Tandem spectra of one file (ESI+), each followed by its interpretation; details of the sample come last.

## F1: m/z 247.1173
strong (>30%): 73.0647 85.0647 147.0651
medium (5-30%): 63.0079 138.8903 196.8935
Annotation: Best ion formula, uncertain: C11H19O6+. (p = 0.51). RT 686 s.
Annotated peaks: 63.0079 CH3O3+; 73.0647 C4H9O+; 85.0647 C5H9O+; 147.0651 C6H11O4+

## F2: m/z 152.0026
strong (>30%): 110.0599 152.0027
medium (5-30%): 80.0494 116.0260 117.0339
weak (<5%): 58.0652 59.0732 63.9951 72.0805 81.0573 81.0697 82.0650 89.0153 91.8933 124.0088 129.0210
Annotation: Best ion formula, uncertain: C5H8Cl2N+. RT 690 s.

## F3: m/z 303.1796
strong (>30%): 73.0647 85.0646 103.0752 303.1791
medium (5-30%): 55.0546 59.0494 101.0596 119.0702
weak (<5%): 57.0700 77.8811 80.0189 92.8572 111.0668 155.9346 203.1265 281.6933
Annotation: Best ion formula, uncertain: C15H27O6+. (p = 0.71). RT 692 s.
Annotated peaks: 55.0546 C4H7+; 59.0494 C3H7O+; 73.0647 C4H9O+; 85.0646 C5H9O+; 101.0596 C5H9O2+; 103.0752 C5H11O2+; 119.0702 C5H11O3+; 203.1265 C10H19O4+; 303.1791 precursor

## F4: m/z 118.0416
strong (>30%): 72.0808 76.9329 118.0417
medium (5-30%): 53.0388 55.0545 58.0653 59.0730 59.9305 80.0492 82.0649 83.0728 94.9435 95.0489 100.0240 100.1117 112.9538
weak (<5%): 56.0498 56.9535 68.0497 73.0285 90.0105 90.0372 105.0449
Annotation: Ion formula C5H9ClN+; adduct and structure open. Possibly formed in the source. RT 693 s.

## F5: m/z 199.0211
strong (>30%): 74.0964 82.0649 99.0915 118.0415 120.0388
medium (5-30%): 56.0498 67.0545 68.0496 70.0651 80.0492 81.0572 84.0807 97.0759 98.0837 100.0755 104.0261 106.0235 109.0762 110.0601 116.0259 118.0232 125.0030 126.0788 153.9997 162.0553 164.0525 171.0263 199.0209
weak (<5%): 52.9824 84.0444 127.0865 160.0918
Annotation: Precursor loses CO to 171.0263, CH3NO to 153.9997. RT 693 s.

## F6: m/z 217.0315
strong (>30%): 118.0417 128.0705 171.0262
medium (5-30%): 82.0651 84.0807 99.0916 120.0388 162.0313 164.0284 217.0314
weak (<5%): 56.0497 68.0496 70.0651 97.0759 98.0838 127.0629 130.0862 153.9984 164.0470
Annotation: Ion formula C6H13Cl2N2O2+; adduct and structure open. What was isolated is the M+2 isotope of that ion. RT 694 s.

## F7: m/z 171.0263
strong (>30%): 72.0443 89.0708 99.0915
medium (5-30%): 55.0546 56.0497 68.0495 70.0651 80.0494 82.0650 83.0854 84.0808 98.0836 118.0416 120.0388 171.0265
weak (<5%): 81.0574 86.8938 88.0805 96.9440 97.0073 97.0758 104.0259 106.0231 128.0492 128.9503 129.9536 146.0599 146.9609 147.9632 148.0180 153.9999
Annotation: Best ion formula, uncertain: C5H11Cl2N2+. What was isolated is the M+2 isotope of that ion. RT 694 s.

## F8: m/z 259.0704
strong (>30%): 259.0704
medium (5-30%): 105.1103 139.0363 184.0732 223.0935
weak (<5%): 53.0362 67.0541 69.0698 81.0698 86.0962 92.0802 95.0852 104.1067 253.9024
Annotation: Precursor loses HCl to 223.0935. Low-mass fragments fit 104.1067 C5H14NO+, 95.0852 C7H11+, 81.0698 C6H9+, 69.0698 C5H9+, 67.0541 C5H7+. Often a marker: 104.1067 (choline); isomers are possible. RT 699 s.

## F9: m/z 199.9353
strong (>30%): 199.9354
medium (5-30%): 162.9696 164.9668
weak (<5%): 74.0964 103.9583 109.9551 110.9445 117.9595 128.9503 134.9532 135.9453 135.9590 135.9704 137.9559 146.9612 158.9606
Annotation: Likely inorganic or metal-containing ion. (p = 0.65). RT 705 s.

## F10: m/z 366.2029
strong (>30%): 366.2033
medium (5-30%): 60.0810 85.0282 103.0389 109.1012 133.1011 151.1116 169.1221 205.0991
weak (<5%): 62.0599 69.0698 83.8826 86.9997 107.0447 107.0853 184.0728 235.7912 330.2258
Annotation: Precursor loses HCl to 330.2258. Low-mass fragments fit 169.1221 C10H17O2+, 151.1116 C10H15O+, 133.1011 C10H13+, 109.1012 C8H13+, 107.0853 C8H11+, 103.0389 C4H7O3+, 85.0282 C4H5O2+, 69.0698 C5H9+, 62.0599 C2H8NO+, 60.0810 C3H10N+. Often a marker: 85.0282 (the acylcarnitine marker); isomers are possible. Tentative formulas, best first: C16H33NO6P+ (score 0.30, explains 85%). RT 712 s.

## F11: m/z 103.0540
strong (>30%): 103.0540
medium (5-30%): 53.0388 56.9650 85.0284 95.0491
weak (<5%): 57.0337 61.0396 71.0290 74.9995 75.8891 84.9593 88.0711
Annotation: Ion formula C8H7+; adduct and structure open. RT 721 s.

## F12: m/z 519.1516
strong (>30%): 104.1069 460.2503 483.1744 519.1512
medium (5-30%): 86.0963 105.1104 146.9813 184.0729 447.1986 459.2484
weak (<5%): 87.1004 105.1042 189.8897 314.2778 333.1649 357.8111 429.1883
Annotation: Precursor loses HCl to 483.1744. Low-mass fragments fit 104.1069 C5H14NO+, 86.0963 C5H12N+. Often a marker: 104.1069 (choline); isomers are possible. RT 731 s.

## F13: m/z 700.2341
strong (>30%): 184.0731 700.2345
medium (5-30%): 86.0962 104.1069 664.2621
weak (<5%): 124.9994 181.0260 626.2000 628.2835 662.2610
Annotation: Low-mass fragments fit 104.1069 C5H14NO+, 86.0962 C5H12N+. Often a marker: 104.1069 (choline); isomers are possible. RT 753 s.

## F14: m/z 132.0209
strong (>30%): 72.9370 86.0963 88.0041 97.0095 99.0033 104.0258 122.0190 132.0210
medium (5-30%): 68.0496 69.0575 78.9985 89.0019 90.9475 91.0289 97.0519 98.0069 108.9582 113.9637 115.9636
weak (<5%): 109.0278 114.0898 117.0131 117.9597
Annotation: Ion formula C5H7ClNO+; adduct and structure open. Possibly formed in the source. Much of the strong signal is not assigned to this ion. RT 755 s.

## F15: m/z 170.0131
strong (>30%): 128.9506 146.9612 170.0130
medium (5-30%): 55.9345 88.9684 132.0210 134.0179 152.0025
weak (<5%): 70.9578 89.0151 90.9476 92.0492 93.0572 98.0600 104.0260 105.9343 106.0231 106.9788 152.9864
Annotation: Likely iron adduct ion: FeC5H10N2O+. (p = 0.81). RT 756 s.

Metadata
Species: Homo sapiens
Preparation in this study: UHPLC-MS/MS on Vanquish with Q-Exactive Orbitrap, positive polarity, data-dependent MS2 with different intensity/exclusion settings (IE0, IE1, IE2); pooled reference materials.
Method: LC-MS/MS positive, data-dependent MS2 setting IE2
Material: serum
Study: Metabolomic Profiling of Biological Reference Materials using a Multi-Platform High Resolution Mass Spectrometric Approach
